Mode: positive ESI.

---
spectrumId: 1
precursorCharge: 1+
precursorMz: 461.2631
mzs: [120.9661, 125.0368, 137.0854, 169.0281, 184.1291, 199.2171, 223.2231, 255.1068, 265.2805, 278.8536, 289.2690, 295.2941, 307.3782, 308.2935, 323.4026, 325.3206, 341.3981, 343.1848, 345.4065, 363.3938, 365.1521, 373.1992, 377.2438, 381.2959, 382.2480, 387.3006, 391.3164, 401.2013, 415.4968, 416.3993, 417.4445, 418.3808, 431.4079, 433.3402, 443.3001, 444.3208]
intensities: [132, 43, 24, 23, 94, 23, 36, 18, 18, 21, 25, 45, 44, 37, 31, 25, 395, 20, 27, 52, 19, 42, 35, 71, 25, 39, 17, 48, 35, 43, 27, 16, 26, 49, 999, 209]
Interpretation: Composition C21H43NaO7P+; not identified further. This scan alone may not settle the call. Retention time: 1439 s.

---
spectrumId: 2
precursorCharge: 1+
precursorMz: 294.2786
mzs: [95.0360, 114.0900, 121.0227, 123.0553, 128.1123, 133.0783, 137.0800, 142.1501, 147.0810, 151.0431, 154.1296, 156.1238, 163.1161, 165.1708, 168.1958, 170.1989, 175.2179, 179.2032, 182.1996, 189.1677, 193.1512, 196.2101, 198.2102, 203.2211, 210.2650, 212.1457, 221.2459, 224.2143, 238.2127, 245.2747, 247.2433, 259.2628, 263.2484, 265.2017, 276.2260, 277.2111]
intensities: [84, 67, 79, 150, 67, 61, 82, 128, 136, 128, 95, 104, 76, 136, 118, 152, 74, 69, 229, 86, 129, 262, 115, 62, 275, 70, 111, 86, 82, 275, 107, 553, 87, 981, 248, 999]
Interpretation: No annotation. Retention time: 1423 s.

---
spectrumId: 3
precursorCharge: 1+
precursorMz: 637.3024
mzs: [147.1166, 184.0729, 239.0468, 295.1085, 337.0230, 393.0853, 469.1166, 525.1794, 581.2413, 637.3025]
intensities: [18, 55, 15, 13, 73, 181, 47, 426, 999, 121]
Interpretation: Precursor loses C4H8 to 581.2413. Formula candidates: C27H50NaO15+ (score 0.71, explains 100%). If right, neutral C27H50O15, [M+Na]+. Assuming C27H50NaO15+: fragments: 581.2413 C23H42NaO15+, 525.1794 C19H34NaO15+, 469.1166 C15H26NaO15+, 393.0853 C11H21O15+, 337.0230 C7H13O15+. Retention time: 1395 s.

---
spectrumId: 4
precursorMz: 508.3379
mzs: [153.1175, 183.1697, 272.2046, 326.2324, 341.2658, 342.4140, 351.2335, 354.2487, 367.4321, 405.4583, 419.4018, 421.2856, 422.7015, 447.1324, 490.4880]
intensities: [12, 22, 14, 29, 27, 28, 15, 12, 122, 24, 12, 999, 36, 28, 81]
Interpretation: Tentative composition C25H51NO7P+. Retention time: 1407 s.

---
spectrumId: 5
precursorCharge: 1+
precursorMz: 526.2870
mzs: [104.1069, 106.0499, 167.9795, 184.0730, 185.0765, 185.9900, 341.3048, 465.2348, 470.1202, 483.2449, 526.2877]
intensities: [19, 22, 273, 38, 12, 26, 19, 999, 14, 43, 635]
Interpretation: Formula candidates: C27H41N3NaO6+ (score 0.12, explains 96%). Retention time: 1434 s.

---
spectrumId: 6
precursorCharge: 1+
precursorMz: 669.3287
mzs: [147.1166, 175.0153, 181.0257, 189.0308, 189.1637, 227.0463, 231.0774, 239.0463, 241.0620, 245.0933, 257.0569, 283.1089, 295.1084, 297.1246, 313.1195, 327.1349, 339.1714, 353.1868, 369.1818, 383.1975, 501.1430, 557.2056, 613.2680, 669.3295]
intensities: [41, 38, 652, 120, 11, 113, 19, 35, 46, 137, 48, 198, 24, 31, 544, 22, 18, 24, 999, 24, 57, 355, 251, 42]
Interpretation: Precursor loses C4H8 to 613.2680. Formula candidates: C41H46N2NaO5+ (score 0.13, explains 100%). Retention time: 1385 s.

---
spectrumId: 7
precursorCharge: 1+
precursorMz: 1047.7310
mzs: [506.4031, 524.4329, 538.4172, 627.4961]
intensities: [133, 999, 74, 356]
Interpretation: Tentative composition C52H109N2O14P2+. Much of the strong signal is not assigned to this ion. Retention time: 1379 s.

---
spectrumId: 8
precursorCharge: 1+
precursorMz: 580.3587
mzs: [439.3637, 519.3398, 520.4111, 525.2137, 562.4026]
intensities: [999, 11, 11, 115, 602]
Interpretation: A weak lead: PE 23:1;O, C28H54NO9P, [M+H]+. This scan alone may not settle the call. Retention time: 1414 s.

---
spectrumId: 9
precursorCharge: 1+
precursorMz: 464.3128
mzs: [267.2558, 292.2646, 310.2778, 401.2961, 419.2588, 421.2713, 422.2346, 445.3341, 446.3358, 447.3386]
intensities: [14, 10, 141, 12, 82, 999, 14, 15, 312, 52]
annotation: [null, null, null, null, null, "C21H42O6P+ (C2H5N lost)", null, null, null, null]
Interpretation: Composition C23H47NO6P+; not identified further. Likely class: Glycerophospholipids. This scan alone may not settle the call. Retention time: 1422 s.

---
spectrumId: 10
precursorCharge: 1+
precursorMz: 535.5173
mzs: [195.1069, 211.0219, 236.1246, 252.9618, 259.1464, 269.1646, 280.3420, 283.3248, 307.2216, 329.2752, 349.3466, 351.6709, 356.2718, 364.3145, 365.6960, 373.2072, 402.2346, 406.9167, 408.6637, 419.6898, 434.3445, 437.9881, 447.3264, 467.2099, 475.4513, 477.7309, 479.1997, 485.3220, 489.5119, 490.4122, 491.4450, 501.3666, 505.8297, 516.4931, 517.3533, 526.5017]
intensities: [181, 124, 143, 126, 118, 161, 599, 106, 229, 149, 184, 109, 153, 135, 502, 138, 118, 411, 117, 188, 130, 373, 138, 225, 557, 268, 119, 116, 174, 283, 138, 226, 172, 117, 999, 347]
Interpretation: Composition C34H67N2O2+; not identified further. This scan alone may not settle the call. Retention time: 1393 s.

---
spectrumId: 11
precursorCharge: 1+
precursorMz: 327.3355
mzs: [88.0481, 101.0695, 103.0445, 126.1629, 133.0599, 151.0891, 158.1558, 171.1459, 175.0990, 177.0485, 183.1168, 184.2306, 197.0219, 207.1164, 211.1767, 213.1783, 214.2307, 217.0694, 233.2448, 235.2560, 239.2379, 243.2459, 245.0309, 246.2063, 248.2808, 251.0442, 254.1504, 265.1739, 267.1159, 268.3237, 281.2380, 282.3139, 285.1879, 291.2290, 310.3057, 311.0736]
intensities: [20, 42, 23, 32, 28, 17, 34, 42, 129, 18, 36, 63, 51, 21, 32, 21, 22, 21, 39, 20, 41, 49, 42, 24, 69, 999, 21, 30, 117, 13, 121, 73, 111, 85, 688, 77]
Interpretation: Composition C20H43N2O+; not identified further. This scan alone may not settle the call. Retention time: 1409 s.

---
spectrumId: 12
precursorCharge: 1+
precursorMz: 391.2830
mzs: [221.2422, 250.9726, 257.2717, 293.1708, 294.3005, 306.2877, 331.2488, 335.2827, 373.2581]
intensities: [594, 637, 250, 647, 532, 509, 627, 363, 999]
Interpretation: Tentative composition C24H39O4+. This scan alone may not settle the call. Retention time: 1375 s.

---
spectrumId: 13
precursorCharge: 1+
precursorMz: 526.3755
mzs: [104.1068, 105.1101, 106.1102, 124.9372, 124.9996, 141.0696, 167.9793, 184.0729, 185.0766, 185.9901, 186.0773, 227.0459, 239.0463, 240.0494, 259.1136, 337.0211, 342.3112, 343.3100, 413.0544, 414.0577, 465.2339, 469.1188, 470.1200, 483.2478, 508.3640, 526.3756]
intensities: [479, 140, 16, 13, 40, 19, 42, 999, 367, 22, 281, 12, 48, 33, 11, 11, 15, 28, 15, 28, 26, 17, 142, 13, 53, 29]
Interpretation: Composition C26H55NO7P+; not identified further. Likely class: Glycerophospholipids. What was isolated is the M+2 isotope of that ion. Retention time: 1371 s.

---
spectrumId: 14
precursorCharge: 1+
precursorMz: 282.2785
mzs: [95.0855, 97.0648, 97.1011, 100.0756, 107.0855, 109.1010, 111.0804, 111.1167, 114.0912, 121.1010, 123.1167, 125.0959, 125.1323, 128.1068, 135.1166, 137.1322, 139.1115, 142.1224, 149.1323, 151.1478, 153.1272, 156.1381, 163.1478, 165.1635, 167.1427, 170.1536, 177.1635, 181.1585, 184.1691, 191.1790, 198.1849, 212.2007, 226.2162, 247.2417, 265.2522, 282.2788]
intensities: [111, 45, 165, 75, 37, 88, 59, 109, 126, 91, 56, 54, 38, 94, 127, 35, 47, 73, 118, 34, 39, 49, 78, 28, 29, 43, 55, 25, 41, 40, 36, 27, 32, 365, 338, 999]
annotation: ["C7H11+ (C11H25NO lost)", "C6H9O+ (C12H27N lost)", "C7H13+ (C11H23NO lost)", "C5H10NO+ (C13H26 lost)", "C8H11+ (C10H25NO lost)", "C8H13+ (C10H23NO lost)", "C7H11O+ (C11H25N lost)", "C8H15+ (C10H21NO lost)", "C6H12NO+ (C12H24 lost)", "C9H13+ (C9H23NO lost)", "C9H15+ (C9H21NO lost)", "C8H13O+ (C10H23N lost)", "C9H17+ (C9H19NO lost)", "C7H14NO+ (C11H22 lost)", "C10H15+ (C8H21NO lost)", "C10H17+ (C8H19NO lost)", "C9H15O+ (C9H21N lost)", "C8H16NO+ (C10H20 lost)", "C11H17+ (C7H19NO lost)", "C11H19+ (C7H17NO lost)", "C10H17O+ (C8H19N lost)", "C9H18NO+ (C9H18 lost)", null, "C12H21+ (C6H15NO lost)", "C11H19O+ (C7H17N lost)", "C10H20NO+ (C8H16 lost)", null, "C12H21O+ (C6H15N lost)", "C11H22NO+ (C7H14 lost)", null, "C12H24NO+ (C6H12 lost)", "C13H26NO+ (C5H10 lost)", "C14H28NO+ (C4H8 lost)", "C18H31+ (H2O + NH3 lost)", "C18H33O+ (NH3 lost)", "C18H36NO+ precursor"]
Interpretation: A weak lead: FA 18:1 amide, C18H35NO, [M+H]+. Retention time: 1416 s.

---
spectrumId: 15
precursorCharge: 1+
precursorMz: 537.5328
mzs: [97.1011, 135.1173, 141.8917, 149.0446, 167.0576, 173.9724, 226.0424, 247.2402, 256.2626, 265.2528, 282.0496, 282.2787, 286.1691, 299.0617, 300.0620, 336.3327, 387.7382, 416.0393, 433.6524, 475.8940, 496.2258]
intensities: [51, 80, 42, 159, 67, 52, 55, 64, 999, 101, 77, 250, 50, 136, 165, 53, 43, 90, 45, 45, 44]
annotation: ["C7H13+", "C10H15+", null, null, null, null, null, null, "C16H34NO+", "C18H33O+", null, "C18H36NO+", null, null, null, null, null, null, null, null, null]
Interpretation: Tentative composition C34H69N2O2+. This scan alone may not settle the call. Retention time: 1402 s.

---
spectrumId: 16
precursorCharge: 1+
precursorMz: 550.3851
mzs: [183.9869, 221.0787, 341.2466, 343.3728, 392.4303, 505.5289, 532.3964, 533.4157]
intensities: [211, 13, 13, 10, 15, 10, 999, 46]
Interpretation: Tentative composition C28H57NO7P+. Much of the strong signal is not assigned to this ion. Retention time: 1428 s.

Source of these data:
Species: Mus musculus
Acquired on: LTQ Orbitrap Velos
Study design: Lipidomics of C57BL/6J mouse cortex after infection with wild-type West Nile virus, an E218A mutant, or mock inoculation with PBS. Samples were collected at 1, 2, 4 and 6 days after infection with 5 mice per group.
Sample: extract: MPLEx chloroform/methanol, lipid phase; time: 2 days; material: brain cortex; method: LC-MS/MS lipidomics, positive mode, C18 150 mm; treatment: West Nile virus E218A mutant; strain: C57BL/6J
Dataset: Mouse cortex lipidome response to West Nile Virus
